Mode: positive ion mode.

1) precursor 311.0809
92.0505:7 C6H6N+ from *c1ccc(N)cc1
108.0447:36 C6H6NO+
109.0481:3
127.0488:3
141.0520:4
154.0612:11 C6H8N3O2+ from *Nc1cc(OC)nc(OC)n1
155.0685:8
156.0115:40 C6H6NO2S+ from *S(=O)(=O)c1ccc(N)cc1
156.0767:100 C6H10N3O2+ from *Nc1cc(OC)nc(OC)n1
157.0798:6
173.0583:6
218.0228:8 C6H8N3O4S+ from *S(=O)(=O)Nc1cc(OC)nc(OC)n1
230.0805:4
245.1020:10
311.0803:20 precursor
Annotation?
[M+H]+ of C12H14N4O4S, probably Sulfadimethoxine, COc1cc(NS(=O)(=O)c2ccc(N)cc2)nc(OC)n1. Class: Benzene and substituted derivatives. Observed at 4.3 min.
Chance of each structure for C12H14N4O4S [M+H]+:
Sulfadimethoxine, COc1cc(NS(=O)(=O)c2ccc(N)cc2)nc(OC)n1: 79%
sulphamoprine, COc1cc(OC)nc(NS(=O)(=O)c2ccc(N)cc2)n1: 9%
Sulfadoxine, COc1ncnc(NS(=O)(=O)c2ccc(N)cc2)c1OC: 5%
not listed: 7%

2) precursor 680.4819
394.2538:2
439.2068:16
440.2101:8
495.2666:83 C30H40O4P+
496.2733:23 C30H41O4P+•
497.2698:4
510.3198:3
551.3297:100 C34H48O4P+
552.3344:42
553.3381:8
591.3671:3
607.3921:82 C38H56O4P+ loss of C4H11N
608.3333:4
608.3926:36
609.4003:8
663.4548:58 C42H64O4P+ loss of NH3
664.4561:32
665.4574:7
677.4332:4
What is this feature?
[M+NH4]+ of C42H63O4P, probably Tris(2,4-di-tert-butylphenyl)phosphate, CC(C)(C)c1ccc(OP(=O)(Oc2ccc(C(C)(C)C)cc2C(C)(C)C)Oc2ccc(C(C)(C)C)cc2C(C)(C)C)c(C(C)(C)C)c1. Class: Organic phosphoric acids and derivatives. Observed at 11.8 min.
Chance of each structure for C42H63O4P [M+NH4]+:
Tris(2,4-di-tert-butylphenyl)phosphate, CC(C)(C)c1ccc(OP(=O)(Oc2ccc(C(C)(C)C)cc2C(C)(C)C)Oc2ccc(C(C)(C)C)cc2C(C)(C)C)c(C(C)(C)C)c1: 80%
not listed: 20%

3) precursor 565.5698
281.2963:14 C18H37N2+
282.2800:100 C18H36NO+
283.2830:24
284.2904:7
299.3055:26 C18H39N2O+
300.3077:6
309.3270:11 C20H41N2+
310.3119:93
311.3139:21
327.3366:26 C20H43N2O+
328.3372:8
563.3798:4
565.5674:7 precursor
Annotation?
Likely N-[2-(hexadecanoylamino)ethyl]octadecanamide, CCCCCCCCCCCCCCCCCC(=O)NCCNC(=O)CCCCCCCCCCCCCCC or a close isomer (C36H72N2O2, [M+H]+). Class: Fatty Acyls. Observed at 13.1 min.
Chance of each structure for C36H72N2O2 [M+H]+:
N-[2-(hexadecanoylamino)ethyl]octadecanamide, CCCCCCCCCCCCCCCCCC(=O)NCCNC(=O)CCCCCCCCCCCCCCC: 73%
not listed: 27%

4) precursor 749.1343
139.0391:100 C7H7O3+
140.0410:9
153.0183:24 C7H5O4+
163.0402:21
165.0183:9 C8H5O4+
181.0501:7 C9H9O4+
182.0532:4
235.0562:4
303.0429:4
339.0825:4
343.0491:4
345.0585:4
371.0768:14 C19H15O8+
372.0819:4
393.0601:4
411.0760:4
429.0815:9 C21H17O10+
533.1069:6 C28H21O11+
561.0992:6
579.1123:40 C29H23O13+
580.1224:12 C29H24O13+•
622.0281:4
What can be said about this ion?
C36H29O18+; most likely C36H28O18 as [M+H]+. No structure assigned. Observed at 3.9 min.

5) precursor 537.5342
281.2964:17 C18H37N2+
282.2791:100 C18H36NO+
283.2836:20
284.2863:3
299.3065:24 C18H39N2O+
300.3092:6
535.3276:2
537.5332:3 precursor
Identity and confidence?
Tentatively N-[2-(hexadecanoylamino)ethyl]hexadecanamide, CCCCCCCCCCCCCCCC(=O)NCCNC(=O)CCCCCCCCCCCCCCC or a related isomer (C34H68N2O2, [M+H]+). Class: Fatty Acyls. Observed at 11.9 min.
Chance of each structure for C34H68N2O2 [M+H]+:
N-[2-(hexadecanoylamino)ethyl]hexadecanamide, CCCCCCCCCCCCCCCC(=O)NCCNC(=O)CCCCCCCCCCCCCCC: 68%
not listed: 32%

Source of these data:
Source given for the study: food fermentation metagenome
Instrument: maXis
Study design: Untargeted metabolomics survey of fermented liquids, beverages and infant formulas from the Global FoodOmics project, extracted with ethanol. The runs cover many different food types with no treatment design; blanks and standard mixes are included.
Preparation in this study: Standard ethanol extraction; C18 reversed-phase UHPLC, Bruker maXis Impact QTOF, positive polarity LC-MS/MS.
Run details: food category: Tea_leaf_presweetened_with_sugar; material: green tea with sugar; extract: ethanol; method: C18 RP-UHPLC, positive polarity, maXis Impact
Title: GFOP - Food - Plate18 fermentedLQ
